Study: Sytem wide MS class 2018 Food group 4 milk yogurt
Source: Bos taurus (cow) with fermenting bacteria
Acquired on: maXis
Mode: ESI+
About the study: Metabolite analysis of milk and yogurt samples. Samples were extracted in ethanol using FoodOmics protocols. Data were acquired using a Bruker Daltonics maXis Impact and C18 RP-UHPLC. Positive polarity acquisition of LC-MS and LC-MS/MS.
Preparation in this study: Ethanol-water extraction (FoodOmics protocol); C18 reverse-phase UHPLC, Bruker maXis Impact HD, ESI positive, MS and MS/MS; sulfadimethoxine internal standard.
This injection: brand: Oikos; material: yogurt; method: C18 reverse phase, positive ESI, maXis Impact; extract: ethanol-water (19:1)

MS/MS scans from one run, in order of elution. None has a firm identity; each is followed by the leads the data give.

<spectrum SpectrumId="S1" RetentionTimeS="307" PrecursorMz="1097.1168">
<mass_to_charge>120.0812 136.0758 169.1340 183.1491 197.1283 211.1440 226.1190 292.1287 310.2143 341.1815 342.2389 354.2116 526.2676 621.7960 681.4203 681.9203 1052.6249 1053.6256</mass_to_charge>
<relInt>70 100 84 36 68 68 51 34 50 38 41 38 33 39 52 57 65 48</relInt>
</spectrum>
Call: By mass alone: 169.1340 C9H17N2O+, 120.0812 C8H10N+. No confident formula. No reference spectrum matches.

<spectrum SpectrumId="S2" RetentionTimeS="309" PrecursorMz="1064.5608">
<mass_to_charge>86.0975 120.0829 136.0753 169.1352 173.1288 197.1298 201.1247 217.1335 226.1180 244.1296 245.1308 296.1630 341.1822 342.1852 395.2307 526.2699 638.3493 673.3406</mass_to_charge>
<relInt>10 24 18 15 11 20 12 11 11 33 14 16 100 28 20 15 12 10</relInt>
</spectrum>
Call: No confident formula. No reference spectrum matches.

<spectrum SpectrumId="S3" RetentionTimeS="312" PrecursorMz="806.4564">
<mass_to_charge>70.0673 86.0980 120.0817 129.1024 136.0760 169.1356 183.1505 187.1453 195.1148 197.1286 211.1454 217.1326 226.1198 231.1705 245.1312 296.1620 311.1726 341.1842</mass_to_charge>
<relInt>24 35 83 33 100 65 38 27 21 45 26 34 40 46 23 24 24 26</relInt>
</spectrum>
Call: By mass alone: 120.0817 C8H10N+. No confident formula. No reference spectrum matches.

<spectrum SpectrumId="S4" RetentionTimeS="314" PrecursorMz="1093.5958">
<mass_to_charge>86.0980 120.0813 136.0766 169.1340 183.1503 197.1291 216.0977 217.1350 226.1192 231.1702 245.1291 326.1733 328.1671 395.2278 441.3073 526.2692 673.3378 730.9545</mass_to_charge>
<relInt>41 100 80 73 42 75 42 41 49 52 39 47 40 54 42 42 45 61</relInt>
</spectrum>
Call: By mass alone: 169.1340 C9H17N2O+, 120.0813 C8H10N+. No confident formula. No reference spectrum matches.

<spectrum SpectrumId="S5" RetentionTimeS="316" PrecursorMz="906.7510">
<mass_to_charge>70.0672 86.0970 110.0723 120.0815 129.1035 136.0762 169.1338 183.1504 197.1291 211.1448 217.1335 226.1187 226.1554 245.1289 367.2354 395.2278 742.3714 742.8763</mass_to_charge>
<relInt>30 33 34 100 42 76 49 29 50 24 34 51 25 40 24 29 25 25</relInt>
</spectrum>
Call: By mass alone: 120.0815 C8H10N+, 86.0970 C5H12N+. No confident formula. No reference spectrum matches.

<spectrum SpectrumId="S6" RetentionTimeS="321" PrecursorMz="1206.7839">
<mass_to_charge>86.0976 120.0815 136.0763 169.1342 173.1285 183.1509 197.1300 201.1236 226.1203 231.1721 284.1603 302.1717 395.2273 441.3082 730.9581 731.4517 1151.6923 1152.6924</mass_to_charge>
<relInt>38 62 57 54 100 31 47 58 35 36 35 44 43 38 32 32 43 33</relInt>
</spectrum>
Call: By mass alone: 169.1342 C9H17N2O+, 120.0815 C8H10N+. No confident formula. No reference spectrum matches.

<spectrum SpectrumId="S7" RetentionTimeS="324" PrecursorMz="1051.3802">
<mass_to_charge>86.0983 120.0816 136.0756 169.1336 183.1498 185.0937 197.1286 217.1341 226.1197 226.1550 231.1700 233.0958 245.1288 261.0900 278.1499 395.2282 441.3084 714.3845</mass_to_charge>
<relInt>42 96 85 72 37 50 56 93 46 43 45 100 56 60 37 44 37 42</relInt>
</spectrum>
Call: By mass alone: 120.0816 C8H10N+. No confident formula. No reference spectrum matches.

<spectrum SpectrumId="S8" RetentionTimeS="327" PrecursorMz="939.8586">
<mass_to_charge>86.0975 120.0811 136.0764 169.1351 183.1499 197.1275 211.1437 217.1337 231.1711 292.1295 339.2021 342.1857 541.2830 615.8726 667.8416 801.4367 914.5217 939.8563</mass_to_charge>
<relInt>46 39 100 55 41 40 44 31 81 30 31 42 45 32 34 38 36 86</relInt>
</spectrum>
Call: By mass alone: 120.0811 C8H10N+, 86.0975 C5H12N+. No confident formula. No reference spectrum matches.

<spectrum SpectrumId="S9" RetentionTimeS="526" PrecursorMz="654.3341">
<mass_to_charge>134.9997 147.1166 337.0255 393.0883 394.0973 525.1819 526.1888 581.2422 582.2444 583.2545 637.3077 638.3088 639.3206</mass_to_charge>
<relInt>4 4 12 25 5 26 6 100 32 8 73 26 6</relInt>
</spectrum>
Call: Ion formula probably C33H54NO8P2+. This spectrum alone may not be enough to confirm it. Confidence 0.56.
Candidates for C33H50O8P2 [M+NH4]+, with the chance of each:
  CC(C)(C)c1ccc(OP2(=O)OCC3(CO2)COP(=O)(Oc2ccc(C(C)(C)C)cc2C(C)(C)C)OC3)c(C(C)(C)C)c1, p=0.30
  none of these, p=0.70
Assigned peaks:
  393.0883 = C15H23O8P2+
  394.0973 = C18H22NO5P2+
  525.1819 = C25H35O8P2+
  581.2422 = C29H43O8P2+ (C4H11N lost)
  637.3077 = C33H51O8P2+ (NH3 lost)
